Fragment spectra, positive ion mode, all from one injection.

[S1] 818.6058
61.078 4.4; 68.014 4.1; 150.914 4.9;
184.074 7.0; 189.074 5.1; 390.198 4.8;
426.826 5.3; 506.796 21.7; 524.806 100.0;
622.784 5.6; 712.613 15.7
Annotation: Tentative composition C48H85NO7P+. A better scan would help confirm this. Much of the strong signal is not assigned to this ion. Elutes at 6.3 min.

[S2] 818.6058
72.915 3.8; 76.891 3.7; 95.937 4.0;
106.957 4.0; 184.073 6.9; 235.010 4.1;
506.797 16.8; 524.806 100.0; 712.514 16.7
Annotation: Tentative composition C48H85NO7P+. A better scan would help confirm this. Much of the strong signal is not assigned to this ion. Elutes at 6.4 min.

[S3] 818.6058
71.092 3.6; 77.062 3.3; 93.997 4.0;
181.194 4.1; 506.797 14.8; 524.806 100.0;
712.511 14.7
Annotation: Tentative composition C48H85NO7P+. A better scan would help confirm this. Much of the strong signal is not assigned to this ion. Elutes at 6.4 min.

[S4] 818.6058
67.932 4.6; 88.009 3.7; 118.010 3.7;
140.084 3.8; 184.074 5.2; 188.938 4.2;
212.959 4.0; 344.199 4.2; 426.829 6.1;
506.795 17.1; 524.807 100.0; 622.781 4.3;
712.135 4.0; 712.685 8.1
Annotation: Tentative composition C48H85NO7P+. A better scan would help confirm this. Much of the strong signal is not assigned to this ion. Elutes at 6.5 min.

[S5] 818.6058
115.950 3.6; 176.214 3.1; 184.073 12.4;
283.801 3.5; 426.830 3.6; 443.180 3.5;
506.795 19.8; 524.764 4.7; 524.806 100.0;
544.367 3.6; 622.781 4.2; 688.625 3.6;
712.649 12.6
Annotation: Tentative composition C48H85NO7P+. The call may need more than this one scan. Much of the strong signal is not assigned to this ion. Elutes at 6.5 min.

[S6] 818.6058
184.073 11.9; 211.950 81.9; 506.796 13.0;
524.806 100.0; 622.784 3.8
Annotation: Tentative composition C48H85NO7P+. The call may need more than this one scan. Much of the strong signal is not assigned to this ion. Elutes at 6.6 min.

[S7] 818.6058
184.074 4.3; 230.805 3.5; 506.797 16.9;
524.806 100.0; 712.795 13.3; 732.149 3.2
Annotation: Tentative composition C48H85NO7P+. The call may need more than this one scan. Much of the strong signal is not assigned to this ion. Elutes at 6.6 min.

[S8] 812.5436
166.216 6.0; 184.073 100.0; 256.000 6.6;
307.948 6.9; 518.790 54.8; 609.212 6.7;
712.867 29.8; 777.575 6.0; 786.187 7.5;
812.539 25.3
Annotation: Tentatively the lipid PC 36:5;O2 (C44H78NO10P, [M+H]+). Estimated probability 0.69. Elutes at 6.6 min.
Peaks:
  812.539 precursor
  256.000 C9H7NO6P+
  184.073 C5H15NO4P+

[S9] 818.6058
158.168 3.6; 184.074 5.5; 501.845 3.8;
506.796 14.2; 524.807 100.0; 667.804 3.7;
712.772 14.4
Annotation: Tentative composition C48H85NO7P+. The call may need more than this one scan. Much of the strong signal is not assigned to this ion. Elutes at 6.7 min.

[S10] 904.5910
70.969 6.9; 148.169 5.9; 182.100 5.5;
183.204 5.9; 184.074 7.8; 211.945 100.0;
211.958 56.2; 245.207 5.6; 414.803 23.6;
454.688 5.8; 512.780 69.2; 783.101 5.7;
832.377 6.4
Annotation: Tentative composition C47H87NO13P+. Elutes at 6.7 min.

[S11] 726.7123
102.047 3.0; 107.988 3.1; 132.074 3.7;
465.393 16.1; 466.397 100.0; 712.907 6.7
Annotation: Tentative composition C49H92NO2+. Much of the strong signal is not assigned to this ion. Elutes at 6.7 min.

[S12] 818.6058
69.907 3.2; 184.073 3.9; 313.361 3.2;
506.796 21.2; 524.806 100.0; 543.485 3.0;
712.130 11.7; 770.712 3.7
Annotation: Tentative composition C48H85NO7P+. The call may need more than this one scan. Much of the strong signal is not assigned to this ion. Elutes at 6.8 min.

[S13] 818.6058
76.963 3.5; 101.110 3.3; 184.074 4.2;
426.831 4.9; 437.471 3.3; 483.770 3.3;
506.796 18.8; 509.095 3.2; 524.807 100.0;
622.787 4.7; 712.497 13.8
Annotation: Tentative composition C48H85NO7P+. The call may need more than this one scan. Much of the strong signal is not assigned to this ion. Elutes at 6.8 min.

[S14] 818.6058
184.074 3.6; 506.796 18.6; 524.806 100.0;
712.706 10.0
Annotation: Tentative composition C48H85NO7P+. The call may need more than this one scan. Much of the strong signal is not assigned to this ion. Elutes at 6.9 min.

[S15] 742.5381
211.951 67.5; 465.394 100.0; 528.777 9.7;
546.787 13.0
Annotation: Tentative composition C41H77NO8P+. A better scan would help confirm this. Estimated probability 0.73. Elutes at 6.9 min.
Peaks:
  465.394 C29H53O4+

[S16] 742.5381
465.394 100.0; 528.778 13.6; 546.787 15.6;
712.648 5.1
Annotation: Tentative composition C41H77NO8P+. A better scan would help confirm this. Estimated probability 0.73. Elutes at 6.9 min.
Peaks:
  465.394 C29H53O4+

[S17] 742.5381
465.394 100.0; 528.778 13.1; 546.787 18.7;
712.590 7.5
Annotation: Tentative composition C41H77NO8P+. A better scan would help confirm this. Estimated probability 0.73. Elutes at 7.0 min.
Peaks:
  465.394 C29H53O4+

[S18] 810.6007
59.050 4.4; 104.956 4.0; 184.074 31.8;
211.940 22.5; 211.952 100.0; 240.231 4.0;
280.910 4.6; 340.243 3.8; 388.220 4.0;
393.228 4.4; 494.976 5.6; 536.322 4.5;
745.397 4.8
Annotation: The ion is C46H85NO8P+. Much of the strong signal is not assigned to this ion. Elutes at 7.0 min.

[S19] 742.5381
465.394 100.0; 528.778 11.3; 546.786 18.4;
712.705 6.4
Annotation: Tentative formulas, best first: C41H77NO8P+ (score 0.18, explains 36%). Elutes at 7.1 min.

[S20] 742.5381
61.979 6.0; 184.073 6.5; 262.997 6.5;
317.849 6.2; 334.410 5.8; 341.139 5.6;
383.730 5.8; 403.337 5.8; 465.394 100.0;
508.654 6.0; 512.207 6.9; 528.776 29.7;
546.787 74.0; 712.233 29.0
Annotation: Tentative composition C41H77NO8P+. The call may need more than this one scan. Much of the strong signal is not assigned to this ion. Elutes at 7.2 min.

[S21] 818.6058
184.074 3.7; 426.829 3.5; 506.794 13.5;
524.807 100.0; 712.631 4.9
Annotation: Tentative composition C48H85NO7P+. The call may need more than this one scan. Much of the strong signal is not assigned to this ion. Elutes at 7.3 min.

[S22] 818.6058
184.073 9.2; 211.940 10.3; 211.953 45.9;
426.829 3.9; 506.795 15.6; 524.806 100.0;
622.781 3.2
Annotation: Tentative composition C48H85NO7P+. The call may need more than this one scan. Much of the strong signal is not assigned to this ion. Elutes at 7.4 min.

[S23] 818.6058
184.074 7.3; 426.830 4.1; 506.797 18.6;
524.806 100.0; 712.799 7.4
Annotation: Tentative composition C48H85NO7P+. The call may need more than this one scan. Much of the strong signal is not assigned to this ion. Elutes at 7.4 min.

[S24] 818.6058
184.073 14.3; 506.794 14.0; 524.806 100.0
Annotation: Tentative composition C48H85NO7P+. The call may need more than this one scan. Much of the strong signal is not assigned to this ion. Elutes at 7.5 min.

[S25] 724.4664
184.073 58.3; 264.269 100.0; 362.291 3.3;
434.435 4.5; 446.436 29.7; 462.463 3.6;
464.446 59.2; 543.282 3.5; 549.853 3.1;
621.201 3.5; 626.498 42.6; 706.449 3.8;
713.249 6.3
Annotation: Tentative formulas, best first: C36H70NO11S+ (score 0.34, explains 65%). Elutes at 7.6 min.

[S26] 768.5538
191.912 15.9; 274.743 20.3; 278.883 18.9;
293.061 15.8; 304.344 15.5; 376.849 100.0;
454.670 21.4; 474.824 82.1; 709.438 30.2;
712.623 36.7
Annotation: Tentative composition C43H79NO8P+. Elutes at 7.7 min.

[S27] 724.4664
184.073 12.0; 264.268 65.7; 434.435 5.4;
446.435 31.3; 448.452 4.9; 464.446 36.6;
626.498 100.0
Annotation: Likely the lipid SHexCer 30:1;O2 (C36H69NO11S, [M+H]+). Estimated probability 0.76. Elutes at 7.7 min.
Peaks:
  626.498 C36H68NO7+ (H2O4S lost)
  464.446 C30H58NO2+
  448.452 C30H58NO+
  446.435 C30H56NO+
  434.435 C29H56NO+
  264.268 C18H34N+
  184.073 C9H12O4+•

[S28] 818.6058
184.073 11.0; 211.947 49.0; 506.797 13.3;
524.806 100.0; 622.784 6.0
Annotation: Tentative composition C48H85NO7P+. The call may need more than this one scan. Much of the strong signal is not assigned to this ion. Elutes at 7.8 min.

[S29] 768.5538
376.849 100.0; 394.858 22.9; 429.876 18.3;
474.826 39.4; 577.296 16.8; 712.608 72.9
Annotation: Tentative composition C43H79NO8P+. A better scan would help confirm this. Elutes at 7.8 min.

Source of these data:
Organism: Saccharomyces cerevisiae
MS platform: Q Exactive
This injection: method: LC-MS PRM, Q Exactive HF, C18 reverse phase; material: yeast lipid extract spiked with target lipid standards
Dataset: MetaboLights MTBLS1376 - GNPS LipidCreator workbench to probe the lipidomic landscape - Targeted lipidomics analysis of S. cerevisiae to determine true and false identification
